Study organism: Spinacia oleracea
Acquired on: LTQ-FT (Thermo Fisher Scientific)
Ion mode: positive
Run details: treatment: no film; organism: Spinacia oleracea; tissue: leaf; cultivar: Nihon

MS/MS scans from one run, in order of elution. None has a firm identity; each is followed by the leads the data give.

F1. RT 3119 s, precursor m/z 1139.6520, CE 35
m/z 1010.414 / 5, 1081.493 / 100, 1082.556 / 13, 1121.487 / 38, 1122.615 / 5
Tentative composition C60H92KN8O11+. This ion alone may not settle the call. Some main peaks are unassigned, so the spectrum may be mixed.

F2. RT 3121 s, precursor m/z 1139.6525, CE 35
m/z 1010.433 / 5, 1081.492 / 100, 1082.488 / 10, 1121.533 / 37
Tentative composition C60H92KN8O11+. This ion alone may not settle the call. Some main peaks are unassigned, so the spectrum may be mixed.

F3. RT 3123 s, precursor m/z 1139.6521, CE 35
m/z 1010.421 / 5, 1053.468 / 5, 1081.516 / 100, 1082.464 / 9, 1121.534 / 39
Tentative composition C60H92KN8O11+. This ion alone may not settle the call. Some main peaks are unassigned, so the spectrum may be mixed.

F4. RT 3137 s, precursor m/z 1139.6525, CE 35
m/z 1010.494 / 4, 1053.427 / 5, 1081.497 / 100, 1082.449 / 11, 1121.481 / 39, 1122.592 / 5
Tentative composition C60H92KN8O11+. This ion alone may not settle the call. Some main peaks are unassigned, so the spectrum may be mixed.

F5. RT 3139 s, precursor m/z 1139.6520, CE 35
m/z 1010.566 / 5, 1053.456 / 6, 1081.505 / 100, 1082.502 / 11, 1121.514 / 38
Tentative composition C60H92KN8O11+. This ion alone may not settle the call. Some main peaks are unassigned, so the spectrum may be mixed.

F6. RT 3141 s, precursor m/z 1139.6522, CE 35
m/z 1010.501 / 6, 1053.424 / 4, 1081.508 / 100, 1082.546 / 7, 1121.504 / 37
Tentative composition C60H92KN8O11+. This ion alone may not settle the call. Some main peaks are unassigned, so the spectrum may be mixed.

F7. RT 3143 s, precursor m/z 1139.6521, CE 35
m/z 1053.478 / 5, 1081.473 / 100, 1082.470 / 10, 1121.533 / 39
Tentative composition C60H92KN8O11+. This ion alone may not settle the call. Some main peaks are unassigned, so the spectrum may be mixed.

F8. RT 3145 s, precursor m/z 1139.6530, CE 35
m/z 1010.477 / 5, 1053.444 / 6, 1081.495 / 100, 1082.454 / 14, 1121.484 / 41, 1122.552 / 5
Tentative composition C60H92KN8O11+. This ion alone may not settle the call. Some main peaks are unassigned, so the spectrum may be mixed.

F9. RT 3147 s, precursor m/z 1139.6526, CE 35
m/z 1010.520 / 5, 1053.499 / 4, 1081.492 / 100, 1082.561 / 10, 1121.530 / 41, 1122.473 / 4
Tentative composition C60H92KN8O11+. This ion alone may not settle the call. Some main peaks are unassigned, so the spectrum may be mixed.

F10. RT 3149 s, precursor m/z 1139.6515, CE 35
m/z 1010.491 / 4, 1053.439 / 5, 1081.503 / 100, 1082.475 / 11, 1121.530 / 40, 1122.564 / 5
Tentative composition C60H92KN8O11+. This ion alone may not settle the call. Some main peaks are unassigned, so the spectrum may be mixed.

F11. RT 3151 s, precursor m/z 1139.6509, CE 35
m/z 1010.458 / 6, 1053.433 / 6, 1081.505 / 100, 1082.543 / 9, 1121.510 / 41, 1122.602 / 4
Tentative composition C60H92KN8O11+. This ion alone may not settle the call. Some main peaks are unassigned, so the spectrum may be mixed.

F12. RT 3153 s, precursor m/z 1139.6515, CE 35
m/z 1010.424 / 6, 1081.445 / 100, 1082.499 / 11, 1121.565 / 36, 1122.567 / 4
Tentative composition C60H92KN8O11+. This ion alone may not settle the call. Some main peaks are unassigned, so the spectrum may be mixed.

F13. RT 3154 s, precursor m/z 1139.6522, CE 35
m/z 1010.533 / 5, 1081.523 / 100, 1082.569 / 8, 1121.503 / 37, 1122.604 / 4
Tentative composition C60H92KN8O11+. This ion alone may not settle the call. Some main peaks are unassigned, so the spectrum may be mixed.

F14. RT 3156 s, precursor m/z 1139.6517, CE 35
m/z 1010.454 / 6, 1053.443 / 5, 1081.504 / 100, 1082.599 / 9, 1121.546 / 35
Tentative composition C60H92KN8O11+. This ion alone may not settle the call. Some main peaks are unassigned, so the spectrum may be mixed.

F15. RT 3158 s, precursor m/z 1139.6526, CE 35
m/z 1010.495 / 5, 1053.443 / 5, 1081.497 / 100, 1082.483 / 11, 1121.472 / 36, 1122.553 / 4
Tentative composition C60H92KN8O11+. This ion alone may not settle the call. Some main peaks are unassigned, so the spectrum may be mixed.

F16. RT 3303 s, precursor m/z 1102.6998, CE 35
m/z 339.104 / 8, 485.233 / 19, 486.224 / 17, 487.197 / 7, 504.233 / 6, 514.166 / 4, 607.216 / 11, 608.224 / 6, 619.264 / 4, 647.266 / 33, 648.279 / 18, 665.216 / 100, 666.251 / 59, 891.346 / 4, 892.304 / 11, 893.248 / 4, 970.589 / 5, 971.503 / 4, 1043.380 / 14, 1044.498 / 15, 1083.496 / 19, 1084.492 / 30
[M+H]+ of C60H92N8O11; a weak lead is Aureobasidin A, CCC(C)C1NC(=O)C2CCCN2C(=O)C(Cc2ccccc2)N(C)C(=O)C(Cc2ccccc2)NC(=O)C(C(C)C)N(C)C(=O)C(C(C)CC)OC(=O)C(C(C)(C)O)N(C)C(=O)C(CC(C)C)NC(=O)C(C(C)C)N(C)C1=O or something close to it. The selected precursor is its M+1 isotope peak.

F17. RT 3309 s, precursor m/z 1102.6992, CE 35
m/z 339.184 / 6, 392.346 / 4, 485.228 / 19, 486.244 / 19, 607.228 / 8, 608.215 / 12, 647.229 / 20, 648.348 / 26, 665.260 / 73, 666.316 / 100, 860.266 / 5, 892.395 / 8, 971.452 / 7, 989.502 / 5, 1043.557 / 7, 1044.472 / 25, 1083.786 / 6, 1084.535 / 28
[M+H]+ of C60H92N8O11; a weak lead is Aureobasidin A, CCC(C)C1NC(=O)C2CCCN2C(=O)C(Cc2ccccc2)N(C)C(=O)C(Cc2ccccc2)NC(=O)C(C(C)C)N(C)C(=O)C(C(C)CC)OC(=O)C(C(C)(C)O)N(C)C(=O)C(CC(C)C)NC(=O)C(C(C)C)N(C)C1=O or something close to it. The selected precursor is its M+1 isotope peak.

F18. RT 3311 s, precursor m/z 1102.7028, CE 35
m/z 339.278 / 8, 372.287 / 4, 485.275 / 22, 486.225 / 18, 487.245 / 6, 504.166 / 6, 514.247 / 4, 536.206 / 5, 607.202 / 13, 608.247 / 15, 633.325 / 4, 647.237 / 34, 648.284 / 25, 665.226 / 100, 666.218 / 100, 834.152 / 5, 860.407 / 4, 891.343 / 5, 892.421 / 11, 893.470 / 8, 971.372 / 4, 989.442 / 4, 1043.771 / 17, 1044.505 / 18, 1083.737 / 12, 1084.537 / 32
[M+H]+ of C60H92N8O11; a weak lead is Aureobasidin A, CCC(C)C1NC(=O)C2CCCN2C(=O)C(Cc2ccccc2)N(C)C(=O)C(Cc2ccccc2)NC(=O)C(C(C)C)N(C)C(=O)C(C(C)CC)OC(=O)C(C(C)(C)O)N(C)C(=O)C(CC(C)C)NC(=O)C(C(C)C)N(C)C1=O or something close to it. The selected precursor is its M+1 isotope peak.

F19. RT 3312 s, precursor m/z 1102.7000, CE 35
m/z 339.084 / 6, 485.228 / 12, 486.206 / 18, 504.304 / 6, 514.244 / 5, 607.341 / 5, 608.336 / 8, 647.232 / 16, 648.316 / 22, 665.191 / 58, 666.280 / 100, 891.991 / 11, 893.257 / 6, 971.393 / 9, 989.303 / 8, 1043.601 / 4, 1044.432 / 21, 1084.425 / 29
[M+H]+ of C60H92N8O11; a weak lead is Aureobasidin A, CCC(C)C1NC(=O)C2CCCN2C(=O)C(Cc2ccccc2)N(C)C(=O)C(Cc2ccccc2)NC(=O)C(C(C)C)N(C)C(=O)C(C(C)CC)OC(=O)C(C(C)(C)O)N(C)C(=O)C(CC(C)C)NC(=O)C(C(C)C)N(C)C1=O or something close to it. The selected precursor is its M+1 isotope peak.
